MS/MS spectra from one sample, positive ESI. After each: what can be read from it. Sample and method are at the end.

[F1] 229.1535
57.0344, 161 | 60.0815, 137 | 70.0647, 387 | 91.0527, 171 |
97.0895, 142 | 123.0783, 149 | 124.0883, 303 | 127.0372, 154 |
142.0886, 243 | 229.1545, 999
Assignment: Ion formula probably C11H21N2O3+. This spectrum alone may not be enough to confirm it. Estimated probability 0.78.

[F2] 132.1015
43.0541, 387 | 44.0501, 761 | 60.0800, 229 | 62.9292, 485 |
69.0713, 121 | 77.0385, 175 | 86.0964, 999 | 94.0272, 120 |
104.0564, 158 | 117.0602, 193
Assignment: Precursor loses CH2O2 to 86.0964. Assigned ions: 86.0964 C5H12N+, 60.0800 C3H10N+, 44.0501 C2H6N+, 43.0541 C3H7+. [M+H]+ of C6H13NO2; probably Leucine, CC(C)CC(N)C(=O)O or a near isomer. Estimated probability 0.75.
Structure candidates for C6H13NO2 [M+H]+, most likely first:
- Leucine, CC(C)CC(N)C(=O)O, p=75%
- other, p=25%

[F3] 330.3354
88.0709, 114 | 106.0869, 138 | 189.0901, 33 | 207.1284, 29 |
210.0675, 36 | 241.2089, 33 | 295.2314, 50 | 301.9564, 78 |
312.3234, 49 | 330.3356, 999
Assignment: Precursor loses H2O to 312.3234. Fragment formulas: 312.3234 C20H42NO+, 106.0869 C4H12NO2+. Ion formula C20H44NO2+; adduct and structure open.

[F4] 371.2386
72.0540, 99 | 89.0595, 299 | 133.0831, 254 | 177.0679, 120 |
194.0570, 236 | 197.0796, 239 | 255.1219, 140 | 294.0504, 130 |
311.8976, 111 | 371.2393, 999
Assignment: Small ions: 89.0595 C4H9O2+.

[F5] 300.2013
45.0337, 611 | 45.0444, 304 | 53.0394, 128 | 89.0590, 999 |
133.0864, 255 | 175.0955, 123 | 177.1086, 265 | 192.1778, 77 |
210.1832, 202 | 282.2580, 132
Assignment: Assigned ions: 133.0864 C6H13O3+, 89.0590 C4H9O2+, 53.0394 C4H5+, 45.0337 C2H5O+. [M+NH4]+ of C12H26O7, probably Hexaethylene glycol, OCCOCCOCCOCCOCCOCCO. Estimated probability 0.86.
Structure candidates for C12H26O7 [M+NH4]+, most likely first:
- Hexaethylene glycol, OCCOCCOCCOCCOCCOCCO, p=86%
- other, p=14%

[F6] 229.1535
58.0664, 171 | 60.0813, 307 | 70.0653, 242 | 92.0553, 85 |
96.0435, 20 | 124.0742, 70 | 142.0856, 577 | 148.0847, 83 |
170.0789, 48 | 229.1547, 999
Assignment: Fragment formulas: 142.0856 C7H12NO2+, 70.0653 C4H8N+, 60.0813 C3H10N+. [M]+ of C11H21N2O3; best candidate, uncertain: Tmap, CC(C(=O)N1CCCC1C(=O)[O-])[N+](C)(C)C. Estimated probability 0.69.
Structure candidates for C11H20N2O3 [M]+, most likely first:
- Tmap, CC(C(=O)N1CCCC1C(=O)[O-])[N+](C)(C)C, p=69%
- other, p=31%

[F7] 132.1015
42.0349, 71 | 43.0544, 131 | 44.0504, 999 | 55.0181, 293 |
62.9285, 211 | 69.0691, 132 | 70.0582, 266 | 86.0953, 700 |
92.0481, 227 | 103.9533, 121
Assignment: Precursor loses CH2O2 to 86.0953. Fragment formulas: 86.0953 C5H12N+, 44.0504 C2H6N+. [M+H]+ of C6H13NO2; a weak lead is Leucine, CC(C)CC(N)C(=O)O or something close to it. Estimated probability 0.60.
Structure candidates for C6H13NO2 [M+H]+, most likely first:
- Leucine, CC(C)CC(N)C(=O)O, p=60%
- Isoleucine, CCC(C)C(N)C(=O)O, p=13%
- other, p=27%

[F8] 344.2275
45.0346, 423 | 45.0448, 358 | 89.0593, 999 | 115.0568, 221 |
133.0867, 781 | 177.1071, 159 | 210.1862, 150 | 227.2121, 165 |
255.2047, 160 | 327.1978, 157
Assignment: [M+NH4]+ of C14H30O8; best candidate, uncertain: heptaethylene glycol, OCCOCCOCCOCCOCCOCCOCCO. This spectrum alone may not be enough to confirm it. Estimated probability 0.59.
Structure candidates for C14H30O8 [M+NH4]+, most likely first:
- heptaethylene glycol, OCCOCCOCCOCCOCCOCCOCCO, p=59%
- other, p=41%

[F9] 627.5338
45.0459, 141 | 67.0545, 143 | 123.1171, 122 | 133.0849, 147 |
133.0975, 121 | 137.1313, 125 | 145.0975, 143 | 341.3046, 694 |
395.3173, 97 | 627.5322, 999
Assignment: Ion formula probably C41H71O4+. This scan alone may not settle the call. Estimated probability 0.69.

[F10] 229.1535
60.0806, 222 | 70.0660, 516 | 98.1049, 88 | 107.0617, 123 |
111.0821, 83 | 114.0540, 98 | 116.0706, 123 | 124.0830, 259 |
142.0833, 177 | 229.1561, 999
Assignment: [M]+ of C11H21N2O3; best candidate, uncertain: Tmap, CC(C(=O)N1CCCC1C(=O)[O-])[N+](C)(C)C. This scan alone may not settle the call. Estimated probability 0.65.
Structure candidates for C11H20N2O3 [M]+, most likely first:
- Tmap, CC(C(=O)N1CCCC1C(=O)[O-])[N+](C)(C)C, p=65%
- other, p=35%

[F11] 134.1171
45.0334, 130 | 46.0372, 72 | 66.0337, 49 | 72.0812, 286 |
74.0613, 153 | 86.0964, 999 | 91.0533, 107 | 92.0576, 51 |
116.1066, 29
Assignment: Main product ions: 86.0964 C5H12N+, 72.0812 C4H10N+. C6H16NO2+; most likely C6H15NO2 as [M+H]+. No structure assigned. Estimated probability 0.87.

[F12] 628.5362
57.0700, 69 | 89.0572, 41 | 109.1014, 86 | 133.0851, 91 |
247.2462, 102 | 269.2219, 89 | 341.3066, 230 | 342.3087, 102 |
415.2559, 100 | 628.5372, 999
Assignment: Small ions: 109.1014 C8H13+, 57.0700 C4H9+.

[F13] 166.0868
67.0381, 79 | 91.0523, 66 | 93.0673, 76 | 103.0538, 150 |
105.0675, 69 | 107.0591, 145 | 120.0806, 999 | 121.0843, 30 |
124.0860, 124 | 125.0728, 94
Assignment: Precursor loses CH2O2 to 120.0806. Small ions: 120.0806 C8H10N+, 103.0538 C8H7+. Ranked ion formulas (unconfirmed): C9H12NO2+ (37% of fragment height). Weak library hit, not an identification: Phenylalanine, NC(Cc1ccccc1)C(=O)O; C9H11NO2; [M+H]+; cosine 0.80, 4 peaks.

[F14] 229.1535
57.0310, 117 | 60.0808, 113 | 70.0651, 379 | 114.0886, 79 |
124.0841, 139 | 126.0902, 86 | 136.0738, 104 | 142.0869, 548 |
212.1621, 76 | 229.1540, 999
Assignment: [M]+ of C11H21N2O3; best candidate, uncertain: Tmap, CC(C(=O)N1CCCC1C(=O)[O-])[N+](C)(C)C. This scan alone may not settle the call. Estimated probability 0.65.
Structure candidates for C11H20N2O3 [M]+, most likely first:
- Tmap, CC(C(=O)N1CCCC1C(=O)[O-])[N+](C)(C)C, p=65%
- other, p=35%

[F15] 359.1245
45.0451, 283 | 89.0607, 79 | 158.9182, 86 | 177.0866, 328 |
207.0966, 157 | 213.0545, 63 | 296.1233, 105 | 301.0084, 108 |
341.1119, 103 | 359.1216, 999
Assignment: No annotation.

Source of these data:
Source: Homo sapiens
Acquired on: 6545 Q-TOF LC/MS
Project: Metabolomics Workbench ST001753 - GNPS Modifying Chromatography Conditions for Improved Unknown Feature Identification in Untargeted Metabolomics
Tags: GNPS
MassIVE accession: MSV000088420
